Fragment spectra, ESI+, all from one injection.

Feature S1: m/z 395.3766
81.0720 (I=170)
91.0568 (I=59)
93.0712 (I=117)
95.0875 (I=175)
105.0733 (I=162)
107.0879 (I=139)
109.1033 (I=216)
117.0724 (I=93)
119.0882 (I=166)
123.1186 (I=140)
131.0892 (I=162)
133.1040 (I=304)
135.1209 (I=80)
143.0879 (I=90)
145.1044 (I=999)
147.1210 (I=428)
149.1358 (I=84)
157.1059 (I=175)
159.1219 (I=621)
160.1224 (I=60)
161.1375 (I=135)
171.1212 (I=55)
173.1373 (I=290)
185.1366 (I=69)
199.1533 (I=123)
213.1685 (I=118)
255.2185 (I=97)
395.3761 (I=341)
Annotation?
By mass alone: 123.1186 C9H15+, 109.1033 C8H13+, 107.0879 C8H11+, 95.0875 C7H11+, 93.0712 C7H9+, 81.0720 C6H9+. Formula: undetermined. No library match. It comes off at 7.9 min.

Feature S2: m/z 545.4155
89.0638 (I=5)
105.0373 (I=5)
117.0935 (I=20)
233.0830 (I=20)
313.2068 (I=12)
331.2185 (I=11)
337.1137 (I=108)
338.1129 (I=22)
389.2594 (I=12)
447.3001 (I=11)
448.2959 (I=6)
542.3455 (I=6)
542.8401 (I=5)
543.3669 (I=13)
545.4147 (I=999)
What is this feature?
Best ion formula, uncertain: C32H58NaO5+. This ion alone may not settle the call. It comes off at 7.9 min.

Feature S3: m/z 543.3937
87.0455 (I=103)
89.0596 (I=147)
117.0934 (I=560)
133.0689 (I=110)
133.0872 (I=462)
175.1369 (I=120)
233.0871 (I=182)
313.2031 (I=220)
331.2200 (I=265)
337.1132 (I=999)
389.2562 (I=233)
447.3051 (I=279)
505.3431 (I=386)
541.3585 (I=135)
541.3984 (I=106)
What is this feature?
By mass alone: 117.0934 C6H13O2+, 89.0596 C4H9O2+, 87.0455 C4H7O2+. Formula: undetermined. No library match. It comes off at 7.9 min.

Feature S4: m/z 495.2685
101.0618 (I=116)
251.0409 (I=110)
307.1169 (I=164)
363.1820 (I=199)
364.1849 (I=76)
365.2000 (I=136)
385.1546 (I=387) [C22H26O4P+]
419.2433 (I=92)
439.2009 (I=183) [C26H32O4P+ (C4H8 lost)]
440.2090 (I=91)
441.2186 (I=999) [C26H34O4P+ (C4H6 lost)]
442.2219 (I=191)
492.3383 (I=77)
493.3436 (I=397)
495.2697 (I=604) [C30H40O4P+ (precursor)]
Identity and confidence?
Best ion formula, uncertain: C30H40O4P+. A better scan would help confirm this. It comes off at 8.1 min.
Possible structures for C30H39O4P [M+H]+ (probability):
tris(4-tert-butylphenyl) phosphate, CC(C)(C)c1ccc(OP(=O)(Oc2ccc(C(C)(C)C)cc2)Oc2ccc(C(C)(C)C)cc2)cc1: 0.25
tris[4-(2-methylpropyl)phenyl] phosphate, CC(C)Cc1ccc(OP(=O)(Oc2ccc(CC(C)C)cc2)Oc2ccc(CC(C)C)cc2)cc1: 0.09
Tris(tert-butylphenyl) phosphate, CC(C)(C)c1ccccc1OP(=O)(Oc1ccccc1C(C)(C)C)Oc1ccccc1C(C)(C)C: 0.04
none of these: 0.62

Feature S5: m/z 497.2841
89.0609 (I=70)
133.0897 (I=74)
261.1149 (I=33)
269.1404 (I=30)
309.1409 (I=22)
365.1532 (I=26)
365.2040 (I=195)
366.2004 (I=29)
385.1533 (I=162) [C20H27NaO4P+]
386.1606 (I=35)
393.1934 (I=45)
439.2112 (I=30)
441.2191 (I=428) [C24H35NaO4P+ (C4H8 lost)]
442.2256 (I=97)
443.2317 (I=31)
494.5703 (I=22)
495.2654 (I=108)
495.3623 (I=83)
497.2855 (I=999) [C28H43NaO4P+ (precursor)]
What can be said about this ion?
Tentatively bis(2,4-ditert-butylphenyl) hydrogen phosphate, CC(C)(C)c1ccc(OP(=O)(O)Oc2ccc(C(C)(C)C)cc2C(C)(C)C)c(C(C)(C)C)c1 (C28H43O4P, [M+Na]+). Likely class: Organic phosphoric acids and derivatives. This ion alone may not settle the call. It comes off at 8.1 min.

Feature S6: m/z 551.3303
71.0875 (I=15) [C5H11+]
89.0615 (I=26)
125.0001 (I=23)
133.0892 (I=44)
169.0288 (I=16)
337.1096 (I=42)
338.1161 (I=31)
339.1181 (I=20) [C19H16FN2O3+]
355.0774 (I=16)
421.1876 (I=23) [C26H26FO4+]
449.2579 (I=66)
450.2652 (I=37)
451.2719 (I=36)
455.1783 (I=17)
477.2510 (I=136) [C30H34FO4+ (C3H10N2 lost)]
495.2653 (I=62) [C29H36FN2O4+ (C4H8 lost)]
499.2084 (I=22)
519.3186 (I=23)
543.2333 (I=18)
549.3160 (I=53)
551.3297 (I=999) [C33H44FN2O4+ (precursor)]
What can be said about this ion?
Ion C33H44FN2O4+, likely [M+H]+ of C33H43FN2O4; structure open. A better scan would help confirm this. It comes off at 8.4 min.
Possible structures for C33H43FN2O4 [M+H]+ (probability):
Cc1nc2c(cc(C3CCC(C)(C)CC3)n2C)c(-c2cc(F)c3c(c2C)CCCO3)c1C(OC(C)(C)C)C(=O)O: 0.27
none of these: 0.73

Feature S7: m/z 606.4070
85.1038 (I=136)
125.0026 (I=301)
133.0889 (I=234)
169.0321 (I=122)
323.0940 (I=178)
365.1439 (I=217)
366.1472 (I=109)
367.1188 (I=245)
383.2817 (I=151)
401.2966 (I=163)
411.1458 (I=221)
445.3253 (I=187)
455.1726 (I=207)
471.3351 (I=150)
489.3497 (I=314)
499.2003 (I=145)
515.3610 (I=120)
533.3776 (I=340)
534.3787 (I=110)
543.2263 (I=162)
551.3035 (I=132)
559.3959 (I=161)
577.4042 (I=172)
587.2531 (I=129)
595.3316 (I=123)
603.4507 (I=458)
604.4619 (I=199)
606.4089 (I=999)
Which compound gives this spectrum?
Formula: undetermined. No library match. It comes off at 8.5 min.

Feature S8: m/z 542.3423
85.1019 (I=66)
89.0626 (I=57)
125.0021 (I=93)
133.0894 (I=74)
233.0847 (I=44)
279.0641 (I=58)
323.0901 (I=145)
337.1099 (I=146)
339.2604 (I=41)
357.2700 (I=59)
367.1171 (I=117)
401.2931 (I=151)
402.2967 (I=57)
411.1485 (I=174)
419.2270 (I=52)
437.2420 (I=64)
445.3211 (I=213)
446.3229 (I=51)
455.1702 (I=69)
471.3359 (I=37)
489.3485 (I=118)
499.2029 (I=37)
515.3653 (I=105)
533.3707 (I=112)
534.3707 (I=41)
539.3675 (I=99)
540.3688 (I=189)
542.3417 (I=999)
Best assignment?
Precursor loses C8H13NO5 to 339.2604. By mass alone: 85.1019 C6H13+. Formula: undetermined. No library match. It comes off at 8.5 min.

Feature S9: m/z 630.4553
87.0459 (I=119) [C4H7O2+]
99.0834 (I=120)
115.0786 (I=199)
117.0937 (I=999)
118.0974 (I=146)
157.1078 (I=160)
157.1247 (I=190) [C9H17O2+]
169.0290 (I=155)
175.1364 (I=643)
186.1279 (I=152)
233.1795 (I=273)
291.2208 (I=197)
313.2063 (I=327)
331.2148 (I=237)
334.1068 (I=121)
389.2579 (I=419) [C20H37O7+]
390.2627 (I=123)
429.2885 (I=137) [C21H42NaO7+]
447.3032 (I=533)
448.3014 (I=174)
489.3454 (I=113)
505.3445 (I=437) [C26H49O9+]
506.3492 (I=198)
563.3901 (I=282)
621.4290 (I=239)
622.4374 (I=121)
627.4440 (I=138)
628.4402 (I=154)
Identity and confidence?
Best ion formula, uncertain: C32H65NNaO9+. This ion alone may not settle the call. It comes off at 8.6 min.

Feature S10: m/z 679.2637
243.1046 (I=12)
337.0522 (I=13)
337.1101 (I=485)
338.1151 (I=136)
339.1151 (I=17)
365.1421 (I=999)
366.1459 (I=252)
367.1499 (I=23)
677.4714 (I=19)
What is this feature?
Ranked ion formulas (unconfirmed): C33H43O15+ (96% of fragment height). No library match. It comes off at 8.6 min.

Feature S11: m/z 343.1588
95.0493 (I=32)
105.0081 (I=32)
105.0351 (I=999) [C7H5O+]
106.0385 (I=49)
163.0785 (I=809)
164.0811 (I=106)
Which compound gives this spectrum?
[M+H]+ of C20H22O5; a weak lead is Di(propylene glycol) dibenzoate, CC(COCC(C)OC(=O)c1ccccc1)OC(=O)c1ccccc1 or something close to it. A better scan would help confirm this. It comes off at 8.7 min.
Possible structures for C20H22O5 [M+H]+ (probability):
Di(propylene glycol) dibenzoate, CC(COCC(C)OC(=O)c1ccccc1)OC(=O)c1ccccc1: 0.40
3-(3-benzoyloxypropoxy)propyl benzoate, O=C(OCCCOCCCOC(=O)c1ccccc1)c1ccccc1: 0.18
2-(2-benzoyloxypropoxy)propyl benzoate, CC(COC(=O)c1ccccc1)OCC(C)OC(=O)c1ccccc1: 0.12
3-(2-benzoyloxypropoxy)propyl benzoate, CC(COCCCOC(=O)c1ccccc1)OC(=O)c1ccccc1: 0.07
none of these: 0.23

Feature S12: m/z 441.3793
95.0873 (I=17) [C7H11+]
109.1044 (I=37)
111.1191 (I=15) [C8H15+]
121.1041 (I=14)
123.1187 (I=20) [C9H15+]
133.1042 (I=19)
135.0818 (I=24) [C9H11O+]
135.1195 (I=31)
137.1328 (I=24) [C10H17+]
149.0965 (I=37) [C10H13O+]
149.1343 (I=29) [C11H17+]
163.1150 (I=19)
175.1510 (I=19) [C13H19+]
177.1719 (I=20)
179.0719 (I=27)
189.1667 (I=35) [C14H21+]
191.1846 (I=26)
205.1901 (I=16)
215.1836 (I=15)
231.1777 (I=18) [C16H23O+]
233.1942 (I=63)
235.1732 (I=28) [C15H23O2+]
283.2459 (I=16) [C21H31+]
287.2396 (I=88) [C20H31O+]
288.2425 (I=24)
423.3708 (I=25)
438.3524 (I=21)
441.3790 (I=999) [C30H49O2+ (precursor)]
What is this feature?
[M+H]+ of C30H48O2; a weak lead is 11-oxo-alpha-amyrin, CC1CCC2(C)CCC3(C)C(=CC(=O)C4C5(C)CCC(O)C(C)(C)C5CCC43C)C2C1C or something close to it. Likely class: Prenol lipids. It comes off at 8.9 min.
Possible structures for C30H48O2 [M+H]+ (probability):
11-oxo-alpha-amyrin, CC1CCC2(C)CCC3(C)C(=CC(=O)C4C5(C)CCC(O)C(C)(C)C5CCC43C)C2C1C: 0.09
11-oxo-beta-amyrin, CC1(C)CCC2(C)CCC3(C)C(=CC(=O)C4C5(C)CCC(O)C(C)(C)C5CCC43C)C2C1: 0.07
none of these: 0.84

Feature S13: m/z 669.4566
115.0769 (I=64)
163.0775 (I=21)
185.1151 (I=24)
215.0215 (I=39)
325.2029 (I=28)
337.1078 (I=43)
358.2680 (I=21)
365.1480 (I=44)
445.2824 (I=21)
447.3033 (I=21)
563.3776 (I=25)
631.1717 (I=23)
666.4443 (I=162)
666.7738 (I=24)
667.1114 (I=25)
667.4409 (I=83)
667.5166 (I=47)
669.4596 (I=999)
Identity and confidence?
Ranked ion formulas (unconfirmed): C37H65O10+ (70% of fragment height). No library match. It comes off at 8.9 min.

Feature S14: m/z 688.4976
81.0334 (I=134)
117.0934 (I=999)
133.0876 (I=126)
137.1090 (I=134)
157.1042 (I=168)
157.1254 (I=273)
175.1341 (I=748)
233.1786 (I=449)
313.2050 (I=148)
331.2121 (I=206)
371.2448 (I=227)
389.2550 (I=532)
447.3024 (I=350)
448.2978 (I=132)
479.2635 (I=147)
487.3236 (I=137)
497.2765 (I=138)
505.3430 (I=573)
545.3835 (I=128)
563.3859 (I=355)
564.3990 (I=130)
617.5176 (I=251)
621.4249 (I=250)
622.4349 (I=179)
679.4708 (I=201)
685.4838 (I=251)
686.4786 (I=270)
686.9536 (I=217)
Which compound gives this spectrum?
By mass alone: 137.1090 C8H13N2+, 117.0934 C6H13O2+. Formula: undetermined. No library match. It comes off at 9.0 min.

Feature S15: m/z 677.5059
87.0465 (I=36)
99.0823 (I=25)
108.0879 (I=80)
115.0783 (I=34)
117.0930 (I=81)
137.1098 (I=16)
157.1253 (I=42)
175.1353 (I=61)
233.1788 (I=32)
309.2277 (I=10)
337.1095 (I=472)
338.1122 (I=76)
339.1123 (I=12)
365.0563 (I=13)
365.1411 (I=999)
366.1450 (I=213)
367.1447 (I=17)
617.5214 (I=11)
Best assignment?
Best ion formula, uncertain: C37H70N2NaO7+. A better scan would help confirm this. It comes off at 9.0 min.

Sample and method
Species: Homo sapiens
Acquired on: maXis
Preparation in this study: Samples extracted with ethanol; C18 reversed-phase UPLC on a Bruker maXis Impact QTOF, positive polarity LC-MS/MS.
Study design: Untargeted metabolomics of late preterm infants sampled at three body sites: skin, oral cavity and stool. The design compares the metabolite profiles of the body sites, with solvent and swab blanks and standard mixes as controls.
Clinical group: healthy late preterm infant
Material: feces
Method: C18 RP-UPLC maXis Impact positive mode
